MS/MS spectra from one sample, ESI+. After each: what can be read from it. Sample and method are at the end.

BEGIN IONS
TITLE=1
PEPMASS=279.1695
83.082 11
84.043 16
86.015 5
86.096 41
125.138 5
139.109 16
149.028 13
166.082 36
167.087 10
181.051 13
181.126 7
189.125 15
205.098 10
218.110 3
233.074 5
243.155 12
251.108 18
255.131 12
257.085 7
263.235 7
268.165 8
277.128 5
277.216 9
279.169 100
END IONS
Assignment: Likely formula C15H22N2O3 ([M+H]+, ion C15H23N2O3+). tR 151 s.

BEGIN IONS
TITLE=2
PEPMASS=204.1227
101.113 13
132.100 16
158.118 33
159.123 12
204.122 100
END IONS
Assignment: Composition C9H18NO4+; not identified further. tR 154 s.

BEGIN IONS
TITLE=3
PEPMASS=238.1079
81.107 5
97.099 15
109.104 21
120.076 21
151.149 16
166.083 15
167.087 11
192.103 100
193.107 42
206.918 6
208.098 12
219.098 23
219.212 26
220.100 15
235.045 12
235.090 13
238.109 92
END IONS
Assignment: Likely formula C12H15NO4 ([M+H]+, ion C12H16NO4+). tR 165 s.

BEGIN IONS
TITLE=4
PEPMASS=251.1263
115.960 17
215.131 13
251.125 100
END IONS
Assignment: Best ion formula, uncertain: C12H20NaO4+. A better scan would help confirm this. tR 141 s.

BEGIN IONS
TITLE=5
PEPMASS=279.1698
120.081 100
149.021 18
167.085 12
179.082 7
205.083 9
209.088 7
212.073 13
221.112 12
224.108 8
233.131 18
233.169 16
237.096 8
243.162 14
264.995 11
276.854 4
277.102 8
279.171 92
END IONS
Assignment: Likely formula C15H22N2O3 ([M+H]+, ion C15H23N2O3+). tR 157 s.
Structure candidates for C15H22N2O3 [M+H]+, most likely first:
H-Phe-Leu-OH, CC(C)CC(NC(=O)C(N)Cc1ccccc1)C(=O)O 18%
Phenylalanylisoleucine, CCC(C)C(NC(=O)C(N)Cc1ccccc1)C(=O)O 4%
something else 78%
Peak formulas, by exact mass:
m/z 120.081 C8H10N+ loss of C7H13NO3
m/z 167.085 C13H11+ loss of C2H12N2O3
m/z 179.082 C9H11N2O2+ loss of C6H12O
m/z 279.171 precursor

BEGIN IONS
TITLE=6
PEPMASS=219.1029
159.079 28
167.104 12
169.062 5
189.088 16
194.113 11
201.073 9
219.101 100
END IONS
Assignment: Composition C13H15O3+; not identified further. A better scan would help confirm this. tR 163 s.

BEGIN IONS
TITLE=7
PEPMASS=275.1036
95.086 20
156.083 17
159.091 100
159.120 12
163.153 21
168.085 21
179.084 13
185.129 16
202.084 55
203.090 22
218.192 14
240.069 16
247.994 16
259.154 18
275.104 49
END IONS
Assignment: Best ion formula, uncertain: C14H15N2O4+. A better scan would help confirm this. tR 144 s.

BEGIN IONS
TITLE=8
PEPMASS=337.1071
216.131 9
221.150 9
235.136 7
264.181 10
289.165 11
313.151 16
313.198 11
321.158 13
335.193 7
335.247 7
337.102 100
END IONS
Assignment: Best ion formula, uncertain: C18H18NaO5+. This ion alone may not settle the call. tR 160 s.

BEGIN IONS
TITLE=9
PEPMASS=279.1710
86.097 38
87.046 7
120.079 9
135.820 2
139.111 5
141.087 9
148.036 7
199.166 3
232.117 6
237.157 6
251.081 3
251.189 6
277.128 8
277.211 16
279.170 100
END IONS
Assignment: Composition C15H23N2O3+; not identified further. A better scan would help confirm this. tR 152 s.

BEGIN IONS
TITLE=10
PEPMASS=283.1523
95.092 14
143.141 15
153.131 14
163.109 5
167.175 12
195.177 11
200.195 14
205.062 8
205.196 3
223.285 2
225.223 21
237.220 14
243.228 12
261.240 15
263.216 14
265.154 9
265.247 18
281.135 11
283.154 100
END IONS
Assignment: Best ion formula, uncertain: C15H23O5+. A better scan would help confirm this. Some main peaks are unassigned, so the spectrum may be mixed. tR 144 s.

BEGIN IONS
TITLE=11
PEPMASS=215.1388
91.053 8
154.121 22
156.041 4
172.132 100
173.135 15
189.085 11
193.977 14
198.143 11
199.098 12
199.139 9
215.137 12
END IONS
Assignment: Best ion formula, uncertain: C10H19N2O3+. tR 156 s.
Structure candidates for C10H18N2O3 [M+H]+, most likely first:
1-(2-acetylpiperidin-4-yl)ethyl carbamate, CC(=O)C1CC(C(C)OC(N)=O)CCN1 13%
4-(1-carbamoylpiperidin-2-yl)butanoic acid, NC(=O)N1CCCCC1CCCC(=O)O 4%
something else 83%
Peak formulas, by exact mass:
m/z 154.121 C9H16NO+ loss of CH3NO2
m/z 172.132 C9H18NO2+ loss of HNCO
m/z 215.137 precursor

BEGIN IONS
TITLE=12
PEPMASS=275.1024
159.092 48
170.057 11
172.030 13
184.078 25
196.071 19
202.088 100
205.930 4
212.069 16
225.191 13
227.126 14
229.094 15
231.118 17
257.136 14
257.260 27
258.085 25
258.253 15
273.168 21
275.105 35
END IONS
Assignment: Best ion formula, uncertain: C14H15N2O4+. tR 144 s.

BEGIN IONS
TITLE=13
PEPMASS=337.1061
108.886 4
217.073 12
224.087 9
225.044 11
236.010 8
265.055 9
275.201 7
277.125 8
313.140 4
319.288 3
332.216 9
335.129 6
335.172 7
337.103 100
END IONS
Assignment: Best ion formula, uncertain: C18H18NaO5+. This ion alone may not settle the call. tR 156 s.

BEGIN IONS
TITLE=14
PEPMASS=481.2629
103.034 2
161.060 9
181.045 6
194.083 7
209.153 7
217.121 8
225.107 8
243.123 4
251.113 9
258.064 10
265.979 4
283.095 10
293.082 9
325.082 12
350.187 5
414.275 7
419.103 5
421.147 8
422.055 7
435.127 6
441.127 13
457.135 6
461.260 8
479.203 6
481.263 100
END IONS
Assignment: Composition C20H42NaO11+; not identified further. This ion alone may not settle the call. tR 162 s.

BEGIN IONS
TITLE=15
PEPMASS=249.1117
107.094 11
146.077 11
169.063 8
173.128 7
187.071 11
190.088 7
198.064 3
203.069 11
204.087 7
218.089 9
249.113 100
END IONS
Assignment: Best ion formula, uncertain: C14H17O4+. A better scan would help confirm this. tR 165 s.

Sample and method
Organism or sample type: Homo sapiens
MS platform: maXis
Preparation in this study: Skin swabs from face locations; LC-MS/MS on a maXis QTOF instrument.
Sample: material: facial skin swab; treatment: Colgate facial cleanser; time: day 14, 0 hours after use
Study: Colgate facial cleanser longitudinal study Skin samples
Tags: Facial cleanser, skin, temporal
